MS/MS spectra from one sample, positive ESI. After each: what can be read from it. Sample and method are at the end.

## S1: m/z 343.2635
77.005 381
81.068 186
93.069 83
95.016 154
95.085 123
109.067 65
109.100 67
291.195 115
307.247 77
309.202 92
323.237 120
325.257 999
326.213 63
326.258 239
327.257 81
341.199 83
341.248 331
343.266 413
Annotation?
Small ions: 95.085 C7H11+, 93.069 C7H9+. No confident formula. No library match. Retention time: 276 s.

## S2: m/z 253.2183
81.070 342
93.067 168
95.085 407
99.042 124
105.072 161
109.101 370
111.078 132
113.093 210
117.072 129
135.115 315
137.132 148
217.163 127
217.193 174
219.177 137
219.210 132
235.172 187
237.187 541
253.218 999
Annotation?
No confident formula. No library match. Retention time: 271 s.

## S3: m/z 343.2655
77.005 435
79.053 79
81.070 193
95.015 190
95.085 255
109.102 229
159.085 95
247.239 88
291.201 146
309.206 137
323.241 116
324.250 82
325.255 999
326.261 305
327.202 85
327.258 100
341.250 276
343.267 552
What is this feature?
Precursor loses H2O to 325.255. Small ions: 109.102 C8H13+, 95.085 C7H11+, 81.070 C6H9+. No confident formula. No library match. Retention time: 275 s.

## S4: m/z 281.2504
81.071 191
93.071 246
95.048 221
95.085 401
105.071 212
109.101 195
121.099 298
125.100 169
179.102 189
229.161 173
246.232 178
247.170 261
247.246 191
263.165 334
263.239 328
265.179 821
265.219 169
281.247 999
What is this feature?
Precursor loses H2O to 263.239. No confident formula. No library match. Retention time: 269 s.

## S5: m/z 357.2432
77.005 119 C2H5OS+
81.070 115 C6H9+
93.071 63
95.014 78
95.085 96 C7H11+
109.101 64 C8H13+
121.101 59 C9H13+
175.149 46 C13H19+
217.123 50
321.225 235 C20H33OS+ loss of 2 H2O
323.237 114
337.218 133
338.227 70
339.235 999 C20H35O2S+ loss of H2O
340.238 239
341.250 278
355.230 129
357.244 519 C20H37O3S+ (precursor)
Identity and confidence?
Tentative composition C20H37O3S+. A better scan would help confirm this. (p = 0.69). Retention time: 274 s.

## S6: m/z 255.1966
79.053 116
81.071 194
95.084 417 C7H11+
97.103 147
109.101 269 C8H13+
113.096 157 C7H13O+
121.103 266
133.102 123 C10H13+
137.131 125 C10H17+
139.111 164 C9H15O+
155.110 110
219.175 119 C15H23O+ loss of 2 H2O
219.207 219
221.159 120
237.186 999 C15H25O2+ loss of H2O
238.193 155
239.163 147 C14H23O3+ loss of CH4
255.194 618 C15H27O3+ (precursor)
Identity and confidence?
Tentative composition C15H27O3+. (p = 0.88). Retention time: 273 s.

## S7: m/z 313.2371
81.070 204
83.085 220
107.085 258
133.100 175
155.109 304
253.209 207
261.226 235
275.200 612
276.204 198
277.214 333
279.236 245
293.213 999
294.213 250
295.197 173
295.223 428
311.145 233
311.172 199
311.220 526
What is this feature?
Composition C18H33O4+; not identified further. Retention time: 271 s.

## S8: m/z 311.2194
77.005 119
81.070 200 C6H9+
85.064 150 C5H9O+
95.049 118 C6H7O+
95.084 144 C7H11+
99.044 191 C5H7O2+
107.085 142 C8H11+
113.059 136 C6H9O2+
121.100 161 C9H13+
133.101 120 C10H13+
141.091 128 C8H13O2+
275.199 356 C18H27O2+ loss of 2 H2O
277.215 140
291.194 128
293.211 999 C18H29O3+ loss of H2O
295.225 315
309.170 119
309.203 606
Which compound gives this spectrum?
Composition C18H31O4+; not identified further. A better scan would help confirm this. (p = 0.92). Retention time: 276 s.

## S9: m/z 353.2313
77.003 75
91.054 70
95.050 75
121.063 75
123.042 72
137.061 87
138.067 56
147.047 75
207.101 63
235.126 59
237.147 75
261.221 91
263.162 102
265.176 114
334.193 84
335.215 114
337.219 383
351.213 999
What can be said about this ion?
Small ions: 95.050 C6H7O+, 91.054 C7H7+. No confident formula. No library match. Retention time: 269 s.

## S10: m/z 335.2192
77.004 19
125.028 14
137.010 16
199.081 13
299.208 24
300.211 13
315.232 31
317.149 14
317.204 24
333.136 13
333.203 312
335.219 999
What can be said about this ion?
Ion C18H32NaO4+, likely [M+Na]+ of C18H32O4; structure open. Retention time: 276 s.

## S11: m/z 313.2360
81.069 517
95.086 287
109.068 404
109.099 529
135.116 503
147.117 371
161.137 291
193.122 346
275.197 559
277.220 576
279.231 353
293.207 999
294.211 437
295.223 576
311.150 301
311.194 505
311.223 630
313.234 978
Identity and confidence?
Small ions: 135.116 C10H15+, 81.069 C6H9+. No confident formula. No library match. Retention time: 274 s.

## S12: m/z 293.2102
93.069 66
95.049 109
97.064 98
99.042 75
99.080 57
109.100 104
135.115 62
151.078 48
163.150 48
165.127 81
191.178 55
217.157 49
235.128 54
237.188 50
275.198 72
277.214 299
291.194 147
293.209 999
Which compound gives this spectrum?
Tentative composition C18H29O3+. A better scan would help confirm this. Retention time: 271 s.

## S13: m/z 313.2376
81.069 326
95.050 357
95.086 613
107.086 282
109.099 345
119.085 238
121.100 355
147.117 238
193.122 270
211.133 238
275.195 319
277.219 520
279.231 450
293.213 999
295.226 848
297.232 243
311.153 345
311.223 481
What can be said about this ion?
Composition C18H33O4+; not identified further. Retention time: 269 s.

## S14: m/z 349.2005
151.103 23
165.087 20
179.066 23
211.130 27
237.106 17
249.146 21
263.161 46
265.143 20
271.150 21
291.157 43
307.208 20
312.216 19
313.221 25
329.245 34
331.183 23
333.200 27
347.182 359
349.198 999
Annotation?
Tentative composition C20H29O5+. A better scan would help confirm this. Retention time: 273 s.

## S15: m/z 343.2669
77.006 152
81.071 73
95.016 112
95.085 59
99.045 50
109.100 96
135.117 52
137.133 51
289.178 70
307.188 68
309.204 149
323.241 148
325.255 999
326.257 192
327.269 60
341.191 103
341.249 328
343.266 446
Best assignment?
Precursor loses H2O to 325.255. Small ions: 137.133 C10H17+, 135.117 C10H15+, 95.085 C7H11+. Formula candidates: C20H39O2S+, score 0.10. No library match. Retention time: 268 s.

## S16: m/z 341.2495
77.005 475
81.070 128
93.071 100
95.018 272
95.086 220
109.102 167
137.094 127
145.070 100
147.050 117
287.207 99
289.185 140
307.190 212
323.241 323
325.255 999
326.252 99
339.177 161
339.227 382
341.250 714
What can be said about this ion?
Small ions: 109.102 C8H13+, 95.086 C7H11+, 81.070 C6H9+. No confident formula. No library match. Retention time: 270 s.

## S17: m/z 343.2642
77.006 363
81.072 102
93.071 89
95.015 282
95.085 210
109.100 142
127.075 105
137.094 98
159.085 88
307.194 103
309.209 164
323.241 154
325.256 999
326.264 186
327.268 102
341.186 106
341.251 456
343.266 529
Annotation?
Small ions: 95.085 C7H11+, 93.071 C7H9+. No confident formula. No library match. Retention time: 269 s.

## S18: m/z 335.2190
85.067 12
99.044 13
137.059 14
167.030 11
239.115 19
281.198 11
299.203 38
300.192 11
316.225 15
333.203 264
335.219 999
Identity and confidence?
Ion C18H32NaO4+, likely [M+Na]+ of C18H32O4; structure open. Retention time: 277 s.

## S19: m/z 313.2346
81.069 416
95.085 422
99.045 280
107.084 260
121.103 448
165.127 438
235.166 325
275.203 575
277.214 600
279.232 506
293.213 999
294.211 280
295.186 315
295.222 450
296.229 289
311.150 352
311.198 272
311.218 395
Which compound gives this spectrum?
Precursor loses H2O to 295.222, 2 H2O to 277.214. Small ions: 99.045 C5H7O2+, 95.085 C7H11+, 81.069 C6H9+. No confident formula. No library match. Retention time: 273 s.

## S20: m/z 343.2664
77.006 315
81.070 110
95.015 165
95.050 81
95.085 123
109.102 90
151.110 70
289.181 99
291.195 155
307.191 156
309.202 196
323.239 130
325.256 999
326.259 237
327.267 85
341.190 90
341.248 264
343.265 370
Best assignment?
Precursor loses H2O to 325.256. Small ions: 109.102 C8H13+, 95.085 C7H11+, 81.070 C6H9+. Formula candidates: C20H39O2S+, score 0.10. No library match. Retention time: 272 s.

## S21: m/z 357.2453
77.005 121 C2H5OS+
81.070 57 C6H9+
95.085 105 C7H11+
109.100 59 C8H13+
121.101 70 C9H13+
147.047 44 C6H11O2S+
161.061 43
245.225 60 C18H29+
321.225 194 C20H33OS+ loss of 2 H2O
322.225 41
323.238 71
337.218 184
338.223 125
339.235 999 C20H35O2S+ loss of H2O
340.238 237
341.249 232
355.230 114
357.244 489 C20H37O3S+ (precursor)
Identity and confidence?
Tentative composition C20H37O3S+. A better scan would help confirm this. (p = 0.79). Retention time: 276 s.

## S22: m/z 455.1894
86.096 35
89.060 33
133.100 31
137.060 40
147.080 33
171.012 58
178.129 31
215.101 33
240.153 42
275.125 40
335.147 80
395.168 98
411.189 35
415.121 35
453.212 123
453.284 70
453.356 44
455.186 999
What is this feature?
Precursor loses C2H4O2 to 395.168, C6H12O6 to 275.125. Small ions: 133.100 C10H13+, 89.060 C4H9O2+, 86.096 C5H12N+. Often a marker: 89.060 (polyethylene glycol unit), 86.096 (leucine or isoleucine immonium); isomers are possible. No confident formula. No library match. Retention time: 275 s.

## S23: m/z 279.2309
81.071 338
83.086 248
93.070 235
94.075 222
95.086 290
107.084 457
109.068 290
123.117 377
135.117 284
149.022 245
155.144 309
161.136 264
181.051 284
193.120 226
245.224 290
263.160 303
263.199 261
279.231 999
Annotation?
Tentative composition C18H31O2+. Retention time: 273 s.

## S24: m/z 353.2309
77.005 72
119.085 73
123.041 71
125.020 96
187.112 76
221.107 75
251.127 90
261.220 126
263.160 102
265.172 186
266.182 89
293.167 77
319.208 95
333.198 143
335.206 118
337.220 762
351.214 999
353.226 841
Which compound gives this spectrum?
Small ions: 119.085 C9H11+. No confident formula. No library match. Retention time: 275 s.

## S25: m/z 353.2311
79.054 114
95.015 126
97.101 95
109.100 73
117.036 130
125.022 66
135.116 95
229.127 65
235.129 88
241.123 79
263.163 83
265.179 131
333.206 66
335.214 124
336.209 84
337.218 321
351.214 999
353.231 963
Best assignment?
Tentative composition C20H33O5+. Retention time: 274 s.

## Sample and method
Acquired on: maXis
Study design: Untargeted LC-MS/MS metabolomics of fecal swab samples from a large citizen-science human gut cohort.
Run type: blank
Dataset: AmericanGut3K dataset
Repository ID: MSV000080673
